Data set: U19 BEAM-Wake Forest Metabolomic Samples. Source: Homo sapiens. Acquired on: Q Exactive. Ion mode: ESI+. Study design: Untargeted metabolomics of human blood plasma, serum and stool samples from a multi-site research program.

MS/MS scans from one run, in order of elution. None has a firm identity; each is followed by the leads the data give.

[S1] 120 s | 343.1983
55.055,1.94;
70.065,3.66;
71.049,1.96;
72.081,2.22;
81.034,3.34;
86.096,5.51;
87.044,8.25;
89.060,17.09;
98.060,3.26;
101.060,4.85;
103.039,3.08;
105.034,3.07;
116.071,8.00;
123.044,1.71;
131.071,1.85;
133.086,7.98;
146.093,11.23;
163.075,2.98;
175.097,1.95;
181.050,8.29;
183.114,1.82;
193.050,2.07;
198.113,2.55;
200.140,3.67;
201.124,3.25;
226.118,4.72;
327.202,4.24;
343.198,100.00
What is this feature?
Likely formula C15H26N4O5 ([M+H]+, ion C15H27N4O5+). This scan alone may not settle the call.
Peak formulas, by exact mass: 55.055 C4H7+; 70.065 C4H8N+; 71.049 C4H7O+; 72.081 C4H10N+; 81.034 C5H5O+; 86.096 C5H12N+; 87.044 C4H7O2+; 89.060 C4H9O2+; 98.060 C5H8NO+; 101.060 C5H9O2+; 103.039 C4H7O3+; 105.034 C7H5O+; 116.071 C5H10NO2+; 123.044 C7H7O2+; 131.071 C6H11O3+; 133.086 C6H13O3+; 146.093 C5H12N3O2+; 163.075 C10H11O2+; 175.097 C8H15O4+; 181.050 C9H9O4+; 183.114 C9H15N2O2+; 198.113 C10H16NO3+; 200.140 C9H18N3O2+; 201.124 C9H17N2O3+; 226.118 C10H16N3O3+; 343.198 C15H27N4O5+ (precursor)

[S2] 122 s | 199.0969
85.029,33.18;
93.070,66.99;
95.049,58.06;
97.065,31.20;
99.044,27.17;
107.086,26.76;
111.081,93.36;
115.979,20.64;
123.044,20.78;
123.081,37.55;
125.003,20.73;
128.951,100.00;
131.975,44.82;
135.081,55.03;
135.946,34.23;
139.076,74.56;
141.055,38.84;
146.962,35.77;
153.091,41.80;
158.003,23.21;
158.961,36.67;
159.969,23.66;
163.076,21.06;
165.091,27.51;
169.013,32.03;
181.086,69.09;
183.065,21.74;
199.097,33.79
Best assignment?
The ion is C10H15O4+.
Peak formulas, by exact mass: 85.029 C4H5O2+; 93.070 C7H9+; 95.049 C6H7O+; 97.065 C6H9O+; 99.044 C5H7O2+; 107.086 C8H11+ (C2H4O4 lost); 111.081 C7H11O+ (C3H4O3 lost); 123.044 C7H7O2+ (C3H8O2 lost); 123.081 C8H11O+ (C2H4O3 lost); 135.081 C9H11O+ (CH2O2 + H2O lost); 139.076 C8H11O2+ (C2H4O2 lost); 141.055 C7H9O3+ (C3H6O lost); 153.091 C9H13O2+ (CH2O2 lost); 163.076 C10H11O2+ (2 H2O lost); 181.086 C10H13O3+ (H2O lost); 183.065 C9H11O4+ (CH4 lost); 199.097 C10H15O4+ (precursor)
Chance of each structure for C10H14O4 [M+H]+: 1-(2-methyl-5-oxooxolan-2-yl)pentane-1,4-dione, CC(=O)CCC(=O)C1(C)CCC(=O)O1: 14%; none of these: 86%

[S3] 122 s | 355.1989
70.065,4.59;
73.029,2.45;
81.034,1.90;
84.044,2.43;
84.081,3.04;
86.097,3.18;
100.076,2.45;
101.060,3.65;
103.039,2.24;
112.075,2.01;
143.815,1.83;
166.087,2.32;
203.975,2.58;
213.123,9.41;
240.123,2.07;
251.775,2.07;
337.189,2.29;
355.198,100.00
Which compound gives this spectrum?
Candidate ion formulas, none certain: C14H32N2O6P+, score 0.29. Losses from the precursor: H2O to 337.189. By mass alone: 166.087 C9H12NO2+, 112.075 C6H10NO+, 103.039 C4H7O3+, 101.060 C5H9O2+, 100.076 C5H10NO+, 86.097 C5H12N+, 84.081 C5H10N+, 84.044 C4H6NO+, 81.034 C5H5O+, 73.029 C3H5O2+, 70.065 C4H8N+. Commonly read as 86.097 (leucine or isoleucine immonium), 84.081 (lysine or pipecolate immonium), 84.044 (glutamate or glutamine fragment), though other structures fit.

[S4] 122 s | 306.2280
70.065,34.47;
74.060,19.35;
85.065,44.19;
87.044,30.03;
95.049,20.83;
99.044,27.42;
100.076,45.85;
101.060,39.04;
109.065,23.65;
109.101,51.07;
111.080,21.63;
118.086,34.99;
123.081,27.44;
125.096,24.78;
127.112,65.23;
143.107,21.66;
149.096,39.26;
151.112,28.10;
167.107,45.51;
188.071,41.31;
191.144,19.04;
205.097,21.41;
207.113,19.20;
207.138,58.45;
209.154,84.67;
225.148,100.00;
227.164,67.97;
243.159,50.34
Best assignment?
Tentative composition C15H32NO5+.
Peak formulas, by exact mass: 85.065 C5H9O+; 87.044 C4H7O2+; 95.049 C6H7O+; 99.044 C5H7O2+; 101.060 C5H9O2+; 109.065 C7H9O+; 109.101 C8H13+; 111.080 C7H11O+; 123.081 C8H11O+; 125.096 C8H13O+; 127.112 C8H15O+; 143.107 C8H15O2+; 149.096 C10H13O+; 151.112 C10H15O+; 167.107 C10H15O2+; 191.144 C13H19O+; 207.138 C13H19O2+ (C2H13NO3 lost); 209.154 C13H21O2+ (C2H11NO3 lost); 225.148 C13H21O3+ (C2H11NO2 lost); 227.164 C13H23O3+ (C2H9NO2 lost); 243.159 C13H23O4+ (C2H9NO lost)

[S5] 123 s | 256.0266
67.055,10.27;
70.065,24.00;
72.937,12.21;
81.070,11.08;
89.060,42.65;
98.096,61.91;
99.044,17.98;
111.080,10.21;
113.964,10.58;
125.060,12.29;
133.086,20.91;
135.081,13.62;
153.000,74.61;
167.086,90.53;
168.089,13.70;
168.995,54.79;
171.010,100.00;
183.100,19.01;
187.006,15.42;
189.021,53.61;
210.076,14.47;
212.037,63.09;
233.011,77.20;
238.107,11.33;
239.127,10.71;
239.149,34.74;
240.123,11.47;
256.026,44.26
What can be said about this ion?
Likely iron adduct ion: FeC9H14NO4+. This scan alone may not settle the call.

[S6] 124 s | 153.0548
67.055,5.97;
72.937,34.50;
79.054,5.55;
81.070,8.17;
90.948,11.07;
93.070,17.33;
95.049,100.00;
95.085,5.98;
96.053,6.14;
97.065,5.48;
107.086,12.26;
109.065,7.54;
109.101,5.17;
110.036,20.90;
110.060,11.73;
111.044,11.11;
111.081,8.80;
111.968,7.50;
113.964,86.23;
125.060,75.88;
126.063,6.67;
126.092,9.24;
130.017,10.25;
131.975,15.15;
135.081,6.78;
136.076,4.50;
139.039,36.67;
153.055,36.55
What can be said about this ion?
Likely formula C8H8O3 ([M+H]+, ion C8H9O3+).
Peak formulas, by exact mass: 67.055 C5H7+ (C3H2O3 lost); 79.054 C6H7+ (C2H2O3 lost); 81.070 C6H9+ (C2O3 lost); 95.049 C6H7O+ (C2H2O2 lost); 97.065 C6H9O+ (C2O2 lost); 109.065 C7H9O+ (CO2 lost); 110.036 C6H6O2+•; 111.044 C6H7O2+ (C2H2O lost); 125.060 C7H9O2+ (CO lost); 139.039 C7H7O3+ (CH2 lost); 153.055 C8H9O3+ (precursor)
Chance of each structure for C8H8O3 [M+H]+: Vanillin, COc1cc(C=O)ccc1O: 12%; Ortho-Vanillin, COc1cccc(C=O)c1O: 12%; 2-Hydroxy-5-methoxybenzaldehyde, COc1ccc(O)c(C=O)c1: 11%; none of these: 65%

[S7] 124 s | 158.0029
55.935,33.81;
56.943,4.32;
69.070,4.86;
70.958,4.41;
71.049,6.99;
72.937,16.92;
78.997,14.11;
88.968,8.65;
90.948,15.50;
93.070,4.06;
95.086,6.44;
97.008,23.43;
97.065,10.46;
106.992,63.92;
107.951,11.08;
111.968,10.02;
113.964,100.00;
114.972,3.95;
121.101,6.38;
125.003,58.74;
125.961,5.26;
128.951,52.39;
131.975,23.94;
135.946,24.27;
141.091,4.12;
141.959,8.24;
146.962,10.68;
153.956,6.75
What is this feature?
Likely iron adduct ion: FeC5H10O2+.

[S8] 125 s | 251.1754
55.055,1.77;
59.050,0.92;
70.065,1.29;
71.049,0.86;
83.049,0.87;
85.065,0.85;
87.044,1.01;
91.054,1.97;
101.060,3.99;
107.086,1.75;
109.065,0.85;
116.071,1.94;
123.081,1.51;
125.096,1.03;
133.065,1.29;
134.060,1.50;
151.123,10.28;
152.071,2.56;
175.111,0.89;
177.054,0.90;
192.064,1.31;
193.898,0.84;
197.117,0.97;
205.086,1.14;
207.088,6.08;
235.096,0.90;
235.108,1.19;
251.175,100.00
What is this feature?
Tentative composition C14H23N2O2+. The call may need more than this one scan.
Peak formulas, by exact mass: 55.055 C4H7+; 59.050 C3H7O+; 70.065 C4H8N+; 71.049 C4H7O+; 83.049 C5H7O+; 85.065 C5H9O+; 87.044 C4H7O2+; 91.054 C7H7+; 101.060 C5H9O2+; 107.086 C8H11+; 109.065 C7H9O+; 116.071 C5H10NO2+; 123.081 C8H11O+; 125.096 C8H13O+; 133.065 C9H9O+; 134.060 C8H8NO+; 151.123 C9H15N2+; 152.071 C8H10NO2+ (C6H13N lost); 175.111 C12H15O+ (C2H8N2O lost); 251.175 C14H23N2O2+ (precursor)
